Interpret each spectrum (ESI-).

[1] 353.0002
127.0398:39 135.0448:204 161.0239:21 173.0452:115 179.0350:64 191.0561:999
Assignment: Candidate ion formulas, none certain: C8H11F2O11S-, score 0.97. If right, neutral C8H12F2O11S, [M-H]-. The spectrum may be mixed. tR 193 s. CE 30.

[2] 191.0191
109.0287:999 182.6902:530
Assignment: Composition C6H7O7-; not identified further. This scan alone may not settle the call. The spectrum may be mixed. tR 198 s. CE 30.

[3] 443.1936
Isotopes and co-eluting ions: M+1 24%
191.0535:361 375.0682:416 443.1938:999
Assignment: Best ion formula, uncertain: C21H31O10-. This scan alone may not settle the call. tR 203 s. CE 30.

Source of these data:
Sample origin: Ipomoea batatas
MS platform: Shimadzu LCMS-9030
Method: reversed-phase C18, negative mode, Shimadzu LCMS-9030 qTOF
Material: leaves
Extract: 80% methanol
Strain: Bellevue
Run details: chromatography: Reversed phase; Shim pack Velox C18 (100 x 2.1 mm, 2.7 um); number: 2
Study: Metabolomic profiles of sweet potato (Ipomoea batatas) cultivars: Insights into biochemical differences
